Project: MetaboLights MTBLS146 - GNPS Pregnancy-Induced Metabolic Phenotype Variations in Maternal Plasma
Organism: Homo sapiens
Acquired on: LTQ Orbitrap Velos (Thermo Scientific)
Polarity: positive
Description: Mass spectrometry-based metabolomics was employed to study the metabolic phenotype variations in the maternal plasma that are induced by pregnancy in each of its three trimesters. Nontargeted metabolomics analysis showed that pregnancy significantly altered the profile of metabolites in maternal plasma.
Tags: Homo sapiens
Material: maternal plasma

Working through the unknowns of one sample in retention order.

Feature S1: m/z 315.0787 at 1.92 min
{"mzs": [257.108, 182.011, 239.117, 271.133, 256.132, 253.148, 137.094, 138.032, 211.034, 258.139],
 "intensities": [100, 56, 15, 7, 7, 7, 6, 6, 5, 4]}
Composition C10H16N2NaO8+; not identified further. This scan alone may not settle the call. Some main peaks are unassigned, so the spectrum may be mixed.

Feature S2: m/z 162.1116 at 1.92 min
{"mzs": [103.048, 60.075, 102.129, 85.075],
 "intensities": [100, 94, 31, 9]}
Ion formula probably C7H16NO3+. This scan alone may not settle the call. Some main peaks are unassigned, so the spectrum may be mixed.

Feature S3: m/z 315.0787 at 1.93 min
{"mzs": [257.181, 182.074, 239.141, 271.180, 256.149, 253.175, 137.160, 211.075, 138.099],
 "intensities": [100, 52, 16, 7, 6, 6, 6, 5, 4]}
Ion formula probably C10H16N2NaO8+. This scan alone may not settle the call. Some main peaks are unassigned, so the spectrum may be mixed.

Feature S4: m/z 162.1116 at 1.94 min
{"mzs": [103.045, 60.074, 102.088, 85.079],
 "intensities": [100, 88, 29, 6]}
Ion formula probably C7H16NO3+. Some main peaks are unassigned, so the spectrum may be mixed.

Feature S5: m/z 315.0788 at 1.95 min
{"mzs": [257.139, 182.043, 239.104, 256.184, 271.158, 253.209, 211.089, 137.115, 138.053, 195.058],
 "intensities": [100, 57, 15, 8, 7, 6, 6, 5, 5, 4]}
Composition C10H16N2NaO8+; not identified further. This scan alone may not settle the call. Some main peaks are unassigned, so the spectrum may be mixed.

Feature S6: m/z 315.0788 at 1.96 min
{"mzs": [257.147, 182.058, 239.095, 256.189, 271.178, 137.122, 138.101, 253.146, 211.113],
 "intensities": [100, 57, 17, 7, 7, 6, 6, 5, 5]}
Composition C10H16N2NaO8+; not identified further. This scan alone may not settle the call. Some main peaks are unassigned, so the spectrum may be mixed.

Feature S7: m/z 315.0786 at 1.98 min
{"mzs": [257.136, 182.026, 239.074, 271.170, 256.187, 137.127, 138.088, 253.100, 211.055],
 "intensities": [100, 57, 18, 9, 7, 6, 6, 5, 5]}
Composition C10H16N2NaO8+; not identified further. This scan alone may not settle the call. Some main peaks are unassigned, so the spectrum may be mixed.

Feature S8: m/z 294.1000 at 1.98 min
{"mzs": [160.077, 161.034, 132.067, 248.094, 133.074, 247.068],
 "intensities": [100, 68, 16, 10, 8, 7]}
Ion formula probably C10H17N2O8+. What was isolated is the M+1 isotope of that ion.

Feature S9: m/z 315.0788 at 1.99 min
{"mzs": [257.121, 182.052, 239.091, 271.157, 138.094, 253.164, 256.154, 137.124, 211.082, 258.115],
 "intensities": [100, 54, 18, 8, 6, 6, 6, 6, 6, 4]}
Composition C10H16N2NaO8+; not identified further. This scan alone may not settle the call. Some main peaks are unassigned, so the spectrum may be mixed.

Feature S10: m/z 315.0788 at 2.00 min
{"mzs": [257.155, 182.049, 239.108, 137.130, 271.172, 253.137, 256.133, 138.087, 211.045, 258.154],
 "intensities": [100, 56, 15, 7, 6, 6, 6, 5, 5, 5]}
Composition C10H16N2NaO8+; not identified further. This scan alone may not settle the call. Some main peaks are unassigned, so the spectrum may be mixed.

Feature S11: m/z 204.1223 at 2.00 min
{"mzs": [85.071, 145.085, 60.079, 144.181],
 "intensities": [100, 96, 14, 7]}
Composition C9H18NO4+; not identified further. This scan alone may not settle the call. Some main peaks are unassigned, so the spectrum may be mixed.

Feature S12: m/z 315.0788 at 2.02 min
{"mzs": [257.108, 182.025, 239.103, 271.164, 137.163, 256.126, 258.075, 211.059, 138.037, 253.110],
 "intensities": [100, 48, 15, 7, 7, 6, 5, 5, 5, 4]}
Ion formula probably C10H16N2NaO8+. This scan alone may not settle the call. Some main peaks are unassigned, so the spectrum may be mixed.

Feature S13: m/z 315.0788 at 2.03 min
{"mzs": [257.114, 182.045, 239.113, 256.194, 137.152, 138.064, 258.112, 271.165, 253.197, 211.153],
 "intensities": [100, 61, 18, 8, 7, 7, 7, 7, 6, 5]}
Composition C10H16N2NaO8+; not identified further. This scan alone may not settle the call. Some main peaks are unassigned, so the spectrum may be mixed.

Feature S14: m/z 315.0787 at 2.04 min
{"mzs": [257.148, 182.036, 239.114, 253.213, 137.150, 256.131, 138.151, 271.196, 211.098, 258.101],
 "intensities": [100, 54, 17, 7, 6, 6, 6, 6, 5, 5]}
Ion formula probably C10H16N2NaO8+. This scan alone may not settle the call. Some main peaks are unassigned, so the spectrum may be mixed.

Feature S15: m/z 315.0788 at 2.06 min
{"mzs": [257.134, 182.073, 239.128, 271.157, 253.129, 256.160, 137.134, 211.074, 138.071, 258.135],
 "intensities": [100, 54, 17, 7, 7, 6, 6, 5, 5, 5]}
Ion formula probably C10H16N2NaO8+. This scan alone may not settle the call. Some main peaks are unassigned, so the spectrum may be mixed.

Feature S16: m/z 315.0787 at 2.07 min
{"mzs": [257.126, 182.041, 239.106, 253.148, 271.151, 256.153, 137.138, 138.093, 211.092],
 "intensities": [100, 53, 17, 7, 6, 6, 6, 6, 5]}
Ion formula probably C10H16N2NaO8+. This scan alone may not settle the call. Some main peaks are unassigned, so the spectrum may be mixed.

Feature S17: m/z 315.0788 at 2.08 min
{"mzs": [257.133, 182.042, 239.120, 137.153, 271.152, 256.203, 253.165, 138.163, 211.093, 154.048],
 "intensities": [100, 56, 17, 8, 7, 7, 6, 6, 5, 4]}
Ion formula probably C10H16N2NaO8+. This scan alone may not settle the call. Some main peaks are unassigned, so the spectrum may be mixed.

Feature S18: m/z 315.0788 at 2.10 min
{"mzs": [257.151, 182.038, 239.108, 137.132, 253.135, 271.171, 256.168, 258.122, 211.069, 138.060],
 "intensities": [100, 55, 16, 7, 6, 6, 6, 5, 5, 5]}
Ion formula probably C10H16N2NaO8+. This scan alone may not settle the call. Some main peaks are unassigned, so the spectrum may be mixed.

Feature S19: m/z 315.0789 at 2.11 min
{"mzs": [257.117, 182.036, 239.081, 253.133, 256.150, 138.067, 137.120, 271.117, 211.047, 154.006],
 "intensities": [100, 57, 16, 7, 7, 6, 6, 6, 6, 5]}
Ion formula probably C10H16N2NaO8+. This scan alone may not settle the call. Some main peaks are unassigned, so the spectrum may be mixed.

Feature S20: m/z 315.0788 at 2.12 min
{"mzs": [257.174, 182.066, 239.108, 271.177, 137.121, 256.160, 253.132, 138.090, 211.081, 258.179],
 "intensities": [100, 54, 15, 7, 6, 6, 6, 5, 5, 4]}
Ion formula probably C10H16N2NaO8+. This scan alone may not settle the call. Some main peaks are unassigned, so the spectrum may be mixed.

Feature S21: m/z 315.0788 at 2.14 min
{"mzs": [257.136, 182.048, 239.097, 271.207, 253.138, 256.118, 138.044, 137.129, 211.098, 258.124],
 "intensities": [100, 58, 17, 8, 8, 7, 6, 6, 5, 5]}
Ion formula probably C10H16N2NaO8+. This scan alone may not settle the call. Some main peaks are unassigned, so the spectrum may be mixed.

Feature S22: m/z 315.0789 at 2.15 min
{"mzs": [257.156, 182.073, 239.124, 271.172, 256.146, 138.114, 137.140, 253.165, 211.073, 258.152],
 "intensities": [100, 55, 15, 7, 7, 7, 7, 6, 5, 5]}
Ion formula probably C10H16N2NaO8+. This scan alone may not settle the call. Some main peaks are unassigned, so the spectrum may be mixed.

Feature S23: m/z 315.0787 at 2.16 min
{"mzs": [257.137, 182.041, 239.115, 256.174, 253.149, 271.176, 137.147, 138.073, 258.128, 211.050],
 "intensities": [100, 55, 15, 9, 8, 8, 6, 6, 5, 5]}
Ion formula probably C10H16N2NaO8+. This scan alone may not settle the call. Some main peaks are unassigned, so the spectrum may be mixed.

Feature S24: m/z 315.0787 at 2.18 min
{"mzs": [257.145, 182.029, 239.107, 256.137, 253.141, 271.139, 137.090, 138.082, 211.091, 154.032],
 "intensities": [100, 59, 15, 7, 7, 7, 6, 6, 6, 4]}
Ion formula probably C10H16N2NaO8+. This scan alone may not settle the call. Some main peaks are unassigned, so the spectrum may be mixed.

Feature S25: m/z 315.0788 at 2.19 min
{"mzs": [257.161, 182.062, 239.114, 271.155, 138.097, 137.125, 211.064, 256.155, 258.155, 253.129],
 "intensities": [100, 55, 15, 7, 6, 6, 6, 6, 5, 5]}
Ion formula probably C10H16N2NaO8+. This scan alone may not settle the call. Some main peaks are unassigned, so the spectrum may be mixed.

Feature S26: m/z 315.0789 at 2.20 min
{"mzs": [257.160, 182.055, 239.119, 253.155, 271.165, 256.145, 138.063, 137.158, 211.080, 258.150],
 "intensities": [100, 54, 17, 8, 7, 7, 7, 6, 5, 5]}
Ion formula probably C10H16N2NaO8+. This scan alone may not settle the call. Some main peaks are unassigned, so the spectrum may be mixed.

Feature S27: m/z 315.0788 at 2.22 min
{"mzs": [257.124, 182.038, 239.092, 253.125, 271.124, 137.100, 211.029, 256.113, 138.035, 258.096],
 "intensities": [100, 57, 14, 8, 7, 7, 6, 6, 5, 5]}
Ion formula probably C10H16N2NaO8+. This scan alone may not settle the call. Some main peaks are unassigned, so the spectrum may be mixed.

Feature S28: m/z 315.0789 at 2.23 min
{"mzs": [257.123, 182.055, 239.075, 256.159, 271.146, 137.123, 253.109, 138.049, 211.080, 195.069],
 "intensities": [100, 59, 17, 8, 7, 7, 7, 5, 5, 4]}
Ion formula probably C10H16N2NaO8+. This scan alone may not settle the call. Some main peaks are unassigned, so the spectrum may be mixed.

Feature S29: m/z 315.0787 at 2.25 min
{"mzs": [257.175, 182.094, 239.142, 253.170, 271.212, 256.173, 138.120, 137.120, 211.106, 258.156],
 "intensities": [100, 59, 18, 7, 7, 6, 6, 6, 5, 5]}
Ion formula probably C10H16N2NaO8+. This scan alone may not settle the call. Some main peaks are unassigned, so the spectrum may be mixed.

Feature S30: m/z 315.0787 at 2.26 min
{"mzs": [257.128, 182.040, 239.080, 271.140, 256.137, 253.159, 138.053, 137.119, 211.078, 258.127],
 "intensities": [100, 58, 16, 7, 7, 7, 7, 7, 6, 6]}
Ion formula probably C10H16N2NaO8+. This scan alone may not settle the call. Some main peaks are unassigned, so the spectrum may be mixed.
